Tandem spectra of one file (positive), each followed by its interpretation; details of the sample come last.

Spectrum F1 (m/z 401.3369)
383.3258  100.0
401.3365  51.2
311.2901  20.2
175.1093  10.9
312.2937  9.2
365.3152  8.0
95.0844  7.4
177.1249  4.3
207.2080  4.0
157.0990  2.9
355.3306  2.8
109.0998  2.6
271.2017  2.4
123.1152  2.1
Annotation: Candidate ion formulas, none certain: C22H45N2O4+, score 0.87. Top candidate: [M+H]+ of C22H44N2O4. Under C22H45N2O4+: main product ions: 383.3258 C22H43N2O3+, 365.3152 C22H41N2O2+. Neutral losses: H2O to 383.3258. RT = 29.6 min

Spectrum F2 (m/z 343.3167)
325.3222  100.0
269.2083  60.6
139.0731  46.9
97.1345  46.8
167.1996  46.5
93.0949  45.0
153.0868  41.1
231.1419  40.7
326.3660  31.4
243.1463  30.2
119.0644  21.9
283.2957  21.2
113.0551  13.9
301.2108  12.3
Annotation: Neutral losses: C2H4O2 to 283.2957. RT = 29.8 min

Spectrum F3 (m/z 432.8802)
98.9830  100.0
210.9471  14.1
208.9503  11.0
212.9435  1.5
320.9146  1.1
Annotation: Likely inorganic or metal-containing ion. (p = 0.80). RT = 30.0 min

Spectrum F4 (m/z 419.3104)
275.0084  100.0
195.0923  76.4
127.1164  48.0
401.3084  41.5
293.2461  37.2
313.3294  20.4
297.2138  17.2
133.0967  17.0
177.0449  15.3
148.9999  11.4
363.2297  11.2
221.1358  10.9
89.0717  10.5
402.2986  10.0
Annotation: By mass alone: 133.0967 C5H13N2O2+, 89.0717 C3H9N2O+. RT = 30.4 min

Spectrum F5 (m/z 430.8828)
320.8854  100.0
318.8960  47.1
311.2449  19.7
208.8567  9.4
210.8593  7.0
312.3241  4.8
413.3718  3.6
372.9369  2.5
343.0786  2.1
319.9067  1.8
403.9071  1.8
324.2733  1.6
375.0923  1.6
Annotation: Likely inorganic or metal-containing ion. (p = 0.80). RT = 30.6 min

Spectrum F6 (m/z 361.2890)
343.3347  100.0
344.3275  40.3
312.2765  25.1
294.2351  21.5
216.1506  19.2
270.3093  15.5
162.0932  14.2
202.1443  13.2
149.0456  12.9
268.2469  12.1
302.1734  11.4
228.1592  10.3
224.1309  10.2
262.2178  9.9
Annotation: No confident match or formula. RT = 31.4 min

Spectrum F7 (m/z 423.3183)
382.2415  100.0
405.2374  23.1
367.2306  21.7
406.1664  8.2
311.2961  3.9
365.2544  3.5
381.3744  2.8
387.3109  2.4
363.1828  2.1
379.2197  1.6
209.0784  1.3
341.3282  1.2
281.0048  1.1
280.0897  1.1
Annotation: Best ion formula, uncertain: C22H44N2NaO4+. Another ion of the same compound would help confirm this. Some main peaks are unassigned, so the spectrum may be mixed. RT = 31.5 min

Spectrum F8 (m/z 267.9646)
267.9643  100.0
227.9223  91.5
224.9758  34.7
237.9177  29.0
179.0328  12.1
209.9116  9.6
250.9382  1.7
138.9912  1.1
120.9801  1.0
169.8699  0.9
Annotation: Likely inorganic or metal-containing ion. (p = 0.80). RT = 32.2 min

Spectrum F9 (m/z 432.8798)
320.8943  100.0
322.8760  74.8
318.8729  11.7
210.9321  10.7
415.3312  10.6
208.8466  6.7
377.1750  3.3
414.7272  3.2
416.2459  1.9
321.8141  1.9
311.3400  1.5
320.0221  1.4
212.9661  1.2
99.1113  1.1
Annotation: Likely inorganic or metal-containing ion. (p = 0.80). RT = 32.4 min

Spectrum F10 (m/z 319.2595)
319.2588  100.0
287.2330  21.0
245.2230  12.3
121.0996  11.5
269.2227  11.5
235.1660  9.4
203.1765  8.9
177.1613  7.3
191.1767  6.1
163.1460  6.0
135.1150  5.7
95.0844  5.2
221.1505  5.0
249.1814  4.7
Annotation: Neutral losses: CH4O to 287.2330. RT = 32.8 min

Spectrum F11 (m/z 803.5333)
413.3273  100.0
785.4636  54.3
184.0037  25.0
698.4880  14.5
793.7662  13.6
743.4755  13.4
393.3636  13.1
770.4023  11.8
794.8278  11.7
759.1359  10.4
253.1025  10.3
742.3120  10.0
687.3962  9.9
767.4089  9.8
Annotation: Tentatively the lipid PE 40:9 (C45H72NO8P, [M+NH4]+). A better scan would help confirm this. (p = 0.66). RT = 33.0 min.
Peak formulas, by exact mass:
743.4755: C42H68N2O7P+ loss of C3H8O

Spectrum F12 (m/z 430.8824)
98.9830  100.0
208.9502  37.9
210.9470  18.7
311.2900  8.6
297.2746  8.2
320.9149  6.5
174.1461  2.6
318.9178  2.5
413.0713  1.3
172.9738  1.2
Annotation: Likely inorganic or metal-containing ion. (p = 0.80). RT = 33.2 min

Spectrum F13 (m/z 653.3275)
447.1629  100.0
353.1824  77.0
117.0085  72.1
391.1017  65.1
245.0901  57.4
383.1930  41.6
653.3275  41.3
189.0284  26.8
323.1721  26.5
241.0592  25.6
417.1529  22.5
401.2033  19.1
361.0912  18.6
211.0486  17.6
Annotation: Candidate ion formulas, none certain: C32H49N2O12+, score 0.08. RT = 34.6 min

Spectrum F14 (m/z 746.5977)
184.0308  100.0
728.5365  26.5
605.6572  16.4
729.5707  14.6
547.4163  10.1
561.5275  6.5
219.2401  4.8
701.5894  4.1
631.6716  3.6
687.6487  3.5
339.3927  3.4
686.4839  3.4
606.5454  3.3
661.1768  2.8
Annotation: Candidate ion formulas, none certain: C51H76N3O+, score 0.09. Neutral losses: NH3 to 729.5707. RT = 34.7 min

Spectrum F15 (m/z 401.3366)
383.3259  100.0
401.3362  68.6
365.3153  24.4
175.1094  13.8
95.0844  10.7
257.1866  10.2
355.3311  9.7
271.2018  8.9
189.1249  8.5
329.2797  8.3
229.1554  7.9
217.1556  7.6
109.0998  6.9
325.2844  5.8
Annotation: Candidate ion formulas, none certain: C22H45N2O4+, score 0.95. Top candidate: [M+H]+ of C22H44N2O4. Under C22H45N2O4+: fragments: 383.3259 C22H43N2O3+, 365.3153 C22H41N2O2+, 355.3311 C21H43N2O2+, 329.2797 C18H37N2O3+, 325.2844 C19H37N2O2+, 271.2018 C14H27N2O3+, 257.1866 C13H25N2O3+, 229.1554 C11H21N2O3+, 217.1556 C10H21N2O3+. Neutral losses: H2O to 383.3259, 2 H2O to 365.3153. RT = 35.2 min

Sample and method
Source: Homo sapiens
Acquired on: LTQ Orbitrap Velos
Sample metadata: strain: Calu-3; material: cultured lung cells, lipid extract; method: lipidomics LC-MS/MS, positive mode, C18 column, LTQ Orbitrap Velos; time: 7 h; treatment: pandemic H1N1 influenza virus (Cal04); extract: MPLEx chloroform/methanol, organic phase (lipids)
Title: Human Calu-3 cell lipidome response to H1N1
